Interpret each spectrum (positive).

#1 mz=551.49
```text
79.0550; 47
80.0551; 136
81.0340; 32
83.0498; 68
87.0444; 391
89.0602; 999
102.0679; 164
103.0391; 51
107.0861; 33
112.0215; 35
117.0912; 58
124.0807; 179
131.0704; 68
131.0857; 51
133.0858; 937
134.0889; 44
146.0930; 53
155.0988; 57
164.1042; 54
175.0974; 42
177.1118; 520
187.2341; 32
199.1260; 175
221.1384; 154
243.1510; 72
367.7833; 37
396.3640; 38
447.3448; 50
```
Fragments with one fitting formula: 131.0857 C10H11+, 131.0704 C6H11O3+, 117.0912 C6H13O2+, 103.0391 C4H7O3+, 89.0602 C4H9O2+, 87.0444 C4H7O2+. RT = 4.5 min

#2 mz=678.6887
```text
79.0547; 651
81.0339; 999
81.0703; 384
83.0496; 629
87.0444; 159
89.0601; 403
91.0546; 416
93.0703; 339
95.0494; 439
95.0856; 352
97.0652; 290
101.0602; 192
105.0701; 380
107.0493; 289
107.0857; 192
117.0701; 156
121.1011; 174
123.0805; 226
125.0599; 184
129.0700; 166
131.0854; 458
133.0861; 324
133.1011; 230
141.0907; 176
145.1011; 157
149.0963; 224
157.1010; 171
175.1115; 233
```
Fragments with one fitting formula: 157.1010 C12H13+, 149.0963 C10H13O+, 145.1011 C11H13+, 141.0907 C8H13O2+, 131.0854 C10H11+, 129.0700 C10H9+, 125.0599 C7H9O2+, 123.0805 C8H11O+, 121.1011 C9H13+, 117.0701 C9H9+, 107.0857 C8H11+, 107.0493 C7H7O+, 105.0701 C8H9+, 101.0602 C5H9O2+, 97.0652 C6H9O+, 95.0856 C7H11+, 95.0494 C6H7O+, 93.0703 C7H9+, 91.0546 C7H7+, 89.0601 C4H9O2+, 87.0444 C4H7O2+, 83.0496 C5H7O+, 81.0703 C6H9+, 81.0339 C5H5O+, 79.0547 C6H7+. RT = 4.5 min

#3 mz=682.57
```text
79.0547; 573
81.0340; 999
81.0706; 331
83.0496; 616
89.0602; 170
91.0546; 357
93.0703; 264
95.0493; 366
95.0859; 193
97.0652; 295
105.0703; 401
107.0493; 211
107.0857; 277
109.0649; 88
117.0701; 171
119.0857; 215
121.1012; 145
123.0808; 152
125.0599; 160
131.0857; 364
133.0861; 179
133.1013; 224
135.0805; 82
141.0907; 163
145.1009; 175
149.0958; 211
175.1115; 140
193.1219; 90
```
Fragments with one fitting formula: 149.0958 C10H13O+, 145.1009 C11H13+, 141.0907 C8H13O2+, 135.0805 C9H11O+, 131.0857 C10H11+, 125.0599 C7H9O2+, 123.0808 C8H11O+, 121.1012 C9H13+, 119.0857 C9H11+, 117.0701 C9H9+, 109.0649 C7H9O+, 107.0857 C8H11+, 107.0493 C7H7O+, 105.0703 C8H9+, 97.0652 C6H9O+, 95.0859 C7H11+, 95.0493 C6H7O+, 93.0703 C7H9+, 91.0546 C7H7+, 89.0602 C4H9O2+, 83.0496 C5H7O+, 81.0340 C5H5O+, 79.0547 C6H7+. RT = 4.5 min

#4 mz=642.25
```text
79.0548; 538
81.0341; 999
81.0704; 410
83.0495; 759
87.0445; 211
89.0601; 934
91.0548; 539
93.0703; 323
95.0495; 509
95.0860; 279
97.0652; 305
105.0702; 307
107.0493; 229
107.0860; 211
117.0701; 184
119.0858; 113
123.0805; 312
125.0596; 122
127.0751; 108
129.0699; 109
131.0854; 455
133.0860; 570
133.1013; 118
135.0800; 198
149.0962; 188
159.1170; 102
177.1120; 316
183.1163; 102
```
Fragments with one fitting formula: 159.1170 C12H15+, 149.0962 C10H13O+, 131.0854 C10H11+, 129.0699 C10H9+, 127.0751 C7H11O2+, 125.0596 C7H9O2+, 123.0805 C8H11O+, 119.0858 C9H11+, 117.0701 C9H9+, 107.0860 C8H11+, 107.0493 C7H7O+, 105.0702 C8H9+, 97.0652 C6H9O+, 95.0860 C7H11+, 95.0495 C6H7O+, 93.0703 C7H9+, 91.0548 C7H7+, 89.0601 C4H9O2+, 87.0445 C4H7O2+, 83.0495 C5H7O+, 81.0704 C6H9+, 81.0341 C5H5O+, 79.0548 C6H7+. RT = 4.5 min

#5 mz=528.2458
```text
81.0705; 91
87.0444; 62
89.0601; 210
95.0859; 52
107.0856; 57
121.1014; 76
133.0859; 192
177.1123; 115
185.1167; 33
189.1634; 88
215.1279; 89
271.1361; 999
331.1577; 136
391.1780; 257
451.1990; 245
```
Fragments with one fitting formula: 121.1014 C9H13+, 107.0856 C8H11+, 95.0859 C7H11+, 89.0601 C4H9O2+, 87.0444 C4H7O2+, 81.0705 C6H9+. RT = 4.5 min

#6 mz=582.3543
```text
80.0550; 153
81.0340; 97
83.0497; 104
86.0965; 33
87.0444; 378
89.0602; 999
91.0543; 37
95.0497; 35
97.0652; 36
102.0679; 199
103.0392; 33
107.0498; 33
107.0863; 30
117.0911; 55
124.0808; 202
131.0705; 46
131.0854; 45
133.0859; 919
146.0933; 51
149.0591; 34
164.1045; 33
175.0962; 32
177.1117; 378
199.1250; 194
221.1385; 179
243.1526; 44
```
Fragments with one fitting formula: 117.0911 C6H13O2+, 89.0602 C4H9O2+, 87.0444 C4H7O2+, 83.0497 C5H7O+, 81.0340 C5H5O+. RT = 4.5 min

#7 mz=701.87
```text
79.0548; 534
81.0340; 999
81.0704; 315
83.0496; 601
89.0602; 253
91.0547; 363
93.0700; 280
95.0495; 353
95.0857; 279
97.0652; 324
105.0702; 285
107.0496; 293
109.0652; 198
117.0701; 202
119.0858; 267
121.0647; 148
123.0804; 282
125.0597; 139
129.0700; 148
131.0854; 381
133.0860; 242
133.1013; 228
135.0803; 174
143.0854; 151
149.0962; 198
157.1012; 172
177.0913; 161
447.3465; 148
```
Fragments with one fitting formula: 157.1012 C12H13+, 149.0962 C10H13O+, 143.0854 C11H11+, 135.0803 C9H11O+, 131.0854 C10H11+, 129.0700 C10H9+, 125.0597 C7H9O2+, 123.0804 C8H11O+, 121.0647 C8H9O+, 119.0858 C9H11+, 117.0701 C9H9+, 109.0652 C7H9O+, 107.0496 C7H7O+, 105.0702 C8H9+, 97.0652 C6H9O+, 95.0857 C7H11+, 95.0495 C6H7O+, 93.0700 C7H9+, 91.0547 C7H7+, 89.0602 C4H9O2+, 83.0496 C5H7O+, 81.0704 C6H9+, 81.0340 C5H5O+, 79.0548 C6H7+. RT = 4.5 min

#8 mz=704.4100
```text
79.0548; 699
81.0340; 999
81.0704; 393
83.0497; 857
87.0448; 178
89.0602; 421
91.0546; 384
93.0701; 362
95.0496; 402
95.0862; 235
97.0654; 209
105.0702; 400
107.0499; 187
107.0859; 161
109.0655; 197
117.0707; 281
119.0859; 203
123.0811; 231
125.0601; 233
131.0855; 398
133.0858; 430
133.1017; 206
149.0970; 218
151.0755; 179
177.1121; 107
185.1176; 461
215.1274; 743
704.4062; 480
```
Fragments with one fitting formula: 151.0755 C9H11O2+, 131.0855 C10H11+, 125.0601 C7H9O2+, 119.0859 C9H11+, 107.0859 C8H11+, 105.0702 C8H9+, 97.0654 C6H9O+, 95.0862 C7H11+, 95.0496 C6H7O+, 93.0701 C7H9+, 91.0546 C7H7+, 89.0602 C4H9O2+, 83.0497 C5H7O+, 81.0704 C6H9+, 81.0340 C5H5O+, 79.0548 C6H7+. RT = 4.6 min

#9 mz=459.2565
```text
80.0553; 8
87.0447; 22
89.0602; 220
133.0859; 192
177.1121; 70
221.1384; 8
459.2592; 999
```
Fragments with one fitting formula: 89.0602 C4H9O2+. RT = 4.6 min

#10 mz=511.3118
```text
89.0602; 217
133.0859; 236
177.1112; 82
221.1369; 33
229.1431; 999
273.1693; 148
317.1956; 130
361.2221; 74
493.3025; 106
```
Fragments with one fitting formula: 89.0602 C4H9O2+. RT = 4.6 min

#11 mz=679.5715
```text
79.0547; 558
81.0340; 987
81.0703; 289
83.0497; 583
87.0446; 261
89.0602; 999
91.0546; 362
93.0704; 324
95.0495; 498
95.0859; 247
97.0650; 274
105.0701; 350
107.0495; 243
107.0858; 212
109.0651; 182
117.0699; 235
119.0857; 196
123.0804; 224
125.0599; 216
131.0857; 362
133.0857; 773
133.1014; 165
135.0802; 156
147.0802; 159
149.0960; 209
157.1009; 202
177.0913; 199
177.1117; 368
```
Fragments with one fitting formula: 157.1009 C12H13+, 149.0960 C10H13O+, 135.0802 C9H11O+, 131.0857 C10H11+, 125.0599 C7H9O2+, 123.0804 C8H11O+, 119.0857 C9H11+, 117.0699 C9H9+, 109.0651 C7H9O+, 107.0858 C8H11+, 107.0495 C7H7O+, 105.0701 C8H9+, 97.0650 C6H9O+, 95.0859 C7H11+, 95.0495 C6H7O+, 93.0704 C7H9+, 91.0546 C7H7+, 89.0602 C4H9O2+, 87.0446 C4H7O2+, 83.0497 C5H7O+, 81.0703 C6H9+, 81.0340 C5H5O+, 79.0547 C6H7+. RT = 4.6 min

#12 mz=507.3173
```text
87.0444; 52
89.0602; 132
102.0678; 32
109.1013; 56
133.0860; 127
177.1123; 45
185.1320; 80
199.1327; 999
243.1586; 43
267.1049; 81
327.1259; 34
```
Fragments with one fitting formula: 109.1013 C8H13+, 89.0602 C4H9O2+, 87.0444 C4H7O2+. RT = 4.6 min

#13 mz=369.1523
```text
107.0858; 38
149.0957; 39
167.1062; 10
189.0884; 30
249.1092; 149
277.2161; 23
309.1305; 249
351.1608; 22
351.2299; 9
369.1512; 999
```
Fragments with one fitting formula: 107.0858 C8H11+. RT = 4.6 min

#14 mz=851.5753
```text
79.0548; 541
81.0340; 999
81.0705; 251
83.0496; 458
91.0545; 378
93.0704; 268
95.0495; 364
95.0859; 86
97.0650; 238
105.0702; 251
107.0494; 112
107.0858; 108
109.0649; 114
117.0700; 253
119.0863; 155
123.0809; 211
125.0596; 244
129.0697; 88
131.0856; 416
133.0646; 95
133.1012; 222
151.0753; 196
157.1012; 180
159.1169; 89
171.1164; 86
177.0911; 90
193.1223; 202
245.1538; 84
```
Fragments with one fitting formula: 171.1164 C13H15+, 159.1169 C12H15+, 157.1012 C12H13+, 131.0856 C10H11+, 129.0697 C10H9+, 125.0596 C7H9O2+, 123.0809 C8H11O+, 117.0700 C9H9+, 109.0649 C7H9O+, 107.0858 C8H11+, 107.0494 C7H7O+, 105.0702 C8H9+, 97.0650 C6H9O+, 95.0859 C7H11+, 95.0495 C6H7O+, 93.0704 C7H9+, 91.0545 C7H7+, 83.0496 C5H7O+, 81.0705 C6H9+, 81.0340 C5H5O+, 79.0548 C6H7+. RT = 4.7 min

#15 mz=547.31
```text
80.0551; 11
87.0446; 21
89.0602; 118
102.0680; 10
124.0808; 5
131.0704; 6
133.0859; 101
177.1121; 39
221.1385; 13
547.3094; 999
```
Fragments with one fitting formula: 89.0602 C4H9O2+, 87.0446 C4H7O2+. RT = 4.7 min

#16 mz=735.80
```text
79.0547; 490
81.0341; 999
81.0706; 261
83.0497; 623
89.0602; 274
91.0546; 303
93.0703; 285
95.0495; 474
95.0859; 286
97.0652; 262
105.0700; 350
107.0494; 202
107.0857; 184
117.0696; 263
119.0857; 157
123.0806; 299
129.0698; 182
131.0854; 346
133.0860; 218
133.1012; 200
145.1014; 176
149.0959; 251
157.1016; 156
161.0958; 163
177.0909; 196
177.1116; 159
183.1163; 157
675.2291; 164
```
Fragments with one fitting formula: 157.1016 C12H13+, 149.0959 C10H13O+, 145.1014 C11H13+, 131.0854 C10H11+, 129.0698 C10H9+, 123.0806 C8H11O+, 119.0857 C9H11+, 117.0696 C9H9+, 107.0857 C8H11+, 107.0494 C7H7O+, 105.0700 C8H9+, 97.0652 C6H9O+, 95.0859 C7H11+, 95.0495 C6H7O+, 93.0703 C7H9+, 91.0546 C7H7+, 89.0602 C4H9O2+, 83.0497 C5H7O+, 81.0341 C5H5O+, 79.0547 C6H7+. RT = 4.7 min

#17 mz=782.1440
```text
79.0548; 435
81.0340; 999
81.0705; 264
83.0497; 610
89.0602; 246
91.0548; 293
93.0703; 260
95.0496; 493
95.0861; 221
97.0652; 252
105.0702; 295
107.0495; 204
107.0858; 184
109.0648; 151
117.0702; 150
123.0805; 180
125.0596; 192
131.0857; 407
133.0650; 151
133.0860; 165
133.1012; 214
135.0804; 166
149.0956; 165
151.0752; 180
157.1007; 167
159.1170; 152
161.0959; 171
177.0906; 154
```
Fragments with one fitting formula: 159.1170 C12H15+, 157.1007 C12H13+, 135.0804 C9H11O+, 131.0857 C10H11+, 125.0596 C7H9O2+, 123.0805 C8H11O+, 117.0702 C9H9+, 109.0648 C7H9O+, 107.0858 C8H11+, 107.0495 C7H7O+, 105.0702 C8H9+, 97.0652 C6H9O+, 95.0861 C7H11+, 95.0496 C6H7O+, 93.0703 C7H9+, 91.0548 C7H7+, 89.0602 C4H9O2+, 83.0497 C5H7O+, 81.0705 C6H9+, 81.0340 C5H5O+, 79.0548 C6H7+. RT = 4.7 min

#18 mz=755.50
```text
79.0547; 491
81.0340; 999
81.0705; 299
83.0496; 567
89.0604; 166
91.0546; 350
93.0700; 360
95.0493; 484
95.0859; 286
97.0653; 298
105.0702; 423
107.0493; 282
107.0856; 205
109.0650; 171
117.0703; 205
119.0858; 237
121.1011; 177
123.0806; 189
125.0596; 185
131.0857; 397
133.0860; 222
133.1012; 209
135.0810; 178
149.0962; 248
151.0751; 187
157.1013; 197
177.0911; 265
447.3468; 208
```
Fragments with one fitting formula: 157.1013 C12H13+, 149.0962 C10H13O+, 135.0810 C9H11O+, 131.0857 C10H11+, 125.0596 C7H9O2+, 123.0806 C8H11O+, 121.1011 C9H13+, 119.0858 C9H11+, 117.0703 C9H9+, 109.0650 C7H9O+, 107.0856 C8H11+, 107.0493 C7H7O+, 105.0702 C8H9+, 97.0653 C6H9O+, 95.0859 C7H11+, 95.0493 C6H7O+, 93.0700 C7H9+, 91.0546 C7H7+, 83.0496 C5H7O+, 81.0705 C6H9+, 81.0340 C5H5O+, 79.0547 C6H7+. RT = 4.7 min

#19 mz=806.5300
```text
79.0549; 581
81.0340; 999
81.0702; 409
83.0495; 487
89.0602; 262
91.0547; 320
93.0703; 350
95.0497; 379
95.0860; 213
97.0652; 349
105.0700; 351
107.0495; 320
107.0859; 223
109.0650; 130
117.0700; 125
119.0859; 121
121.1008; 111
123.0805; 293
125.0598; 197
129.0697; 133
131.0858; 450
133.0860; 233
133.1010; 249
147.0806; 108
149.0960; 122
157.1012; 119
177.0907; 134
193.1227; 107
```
Fragments with one fitting formula: 157.1012 C12H13+, 149.0960 C10H13O+, 131.0858 C10H11+, 129.0697 C10H9+, 125.0598 C7H9O2+, 123.0805 C8H11O+, 121.1008 C9H13+, 119.0859 C9H11+, 117.0700 C9H9+, 109.0650 C7H9O+, 107.0859 C8H11+, 107.0495 C7H7O+, 105.0700 C8H9+, 97.0652 C6H9O+, 95.0860 C7H11+, 95.0497 C6H7O+, 93.0703 C7H9+, 91.0547 C7H7+, 89.0602 C4H9O2+, 83.0495 C5H7O+, 81.0702 C6H9+, 81.0340 C5H5O+, 79.0549 C6H7+. RT = 4.7 min

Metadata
Organism: Homo sapiens
Mass spectrometer: Q Exactive
Run details: material: feces; method: Q Exactive
Data set: AMG SeedGrant
